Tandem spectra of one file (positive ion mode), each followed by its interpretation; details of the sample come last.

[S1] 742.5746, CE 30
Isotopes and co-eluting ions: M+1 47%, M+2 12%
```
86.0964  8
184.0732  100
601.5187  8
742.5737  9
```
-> Likely the lipid PC O-34:3 (C42H80NO7P, [M+H]+). Confidence 0.86. Retention 5.2 min.

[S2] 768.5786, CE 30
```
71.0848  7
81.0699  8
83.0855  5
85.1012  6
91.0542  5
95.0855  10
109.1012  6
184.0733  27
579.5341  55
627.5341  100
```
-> Small ions: 109.1012 C8H13+, 95.0855 C7H11+, 91.0542 C7H7+, 85.1012 C6H13+, 81.0699 C6H9+. The spectrum may be mixed. Retention 5.5 min.

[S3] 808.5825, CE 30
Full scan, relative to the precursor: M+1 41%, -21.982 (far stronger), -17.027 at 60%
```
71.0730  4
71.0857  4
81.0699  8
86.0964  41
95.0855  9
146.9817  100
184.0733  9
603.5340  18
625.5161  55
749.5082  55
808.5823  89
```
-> Precursor loses C3H9N to 749.5082. C44H84NNaO8P+; most likely C44H84NO8P as [M+Na]+. No structure assigned. Confidence 0.72. Retention 5.5 min.

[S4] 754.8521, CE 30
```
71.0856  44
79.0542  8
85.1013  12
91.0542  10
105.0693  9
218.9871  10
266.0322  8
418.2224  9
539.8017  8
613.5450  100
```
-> Small ions: 91.0542 C7H7+, 85.1013 C6H13+, 79.0542 C6H7+, 71.0856 C5H11+. Retention 5.4 min.

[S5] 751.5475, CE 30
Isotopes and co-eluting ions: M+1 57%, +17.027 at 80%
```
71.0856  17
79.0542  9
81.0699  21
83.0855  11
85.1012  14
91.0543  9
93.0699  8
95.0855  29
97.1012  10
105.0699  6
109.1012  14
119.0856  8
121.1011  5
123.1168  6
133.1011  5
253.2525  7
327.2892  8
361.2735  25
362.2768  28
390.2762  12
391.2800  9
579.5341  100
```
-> Tentative composition C40H80O10P+. Retention 5.4 min.

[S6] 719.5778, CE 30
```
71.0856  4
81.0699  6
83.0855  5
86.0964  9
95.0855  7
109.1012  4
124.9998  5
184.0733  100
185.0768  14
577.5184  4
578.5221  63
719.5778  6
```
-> [M+H]+ of PC O-32:1, C40H80NO7P. The selected precursor is its M+1 isotope peak. Confidence 0.91. The spectrum may be mixed. Retention 5.6 min.

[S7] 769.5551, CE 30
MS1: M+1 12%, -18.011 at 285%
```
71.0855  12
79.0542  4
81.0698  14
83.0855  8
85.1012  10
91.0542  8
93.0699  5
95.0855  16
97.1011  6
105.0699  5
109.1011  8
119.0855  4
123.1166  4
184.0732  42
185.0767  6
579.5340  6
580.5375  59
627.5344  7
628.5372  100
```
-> Precursor loses C2H8NO4P to 628.5372. Tentative composition C43H79NO8P+. The selected precursor is its M+1 isotope peak. Retention 5.4 min.

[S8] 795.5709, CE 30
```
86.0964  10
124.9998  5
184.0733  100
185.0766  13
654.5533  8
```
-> The ion is C45H81NO8P+. The selected precursor is its M+1 isotope peak. Confidence 0.98. The spectrum may be mixed. Retention 5.5 min.

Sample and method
Sample origin: Homo sapiens
Instrument: Thermo Q Exactive HF hybrid Orbitrap
Study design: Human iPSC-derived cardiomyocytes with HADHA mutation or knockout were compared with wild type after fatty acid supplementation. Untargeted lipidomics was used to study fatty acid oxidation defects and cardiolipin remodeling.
Method: reversed phase C18, positive mode
Mass range: lowmz
Genotype: wild type
Time: 12 days
Treatment: fatty acid supplementation
Material: iPSC-derived cardiomyocytes
Study: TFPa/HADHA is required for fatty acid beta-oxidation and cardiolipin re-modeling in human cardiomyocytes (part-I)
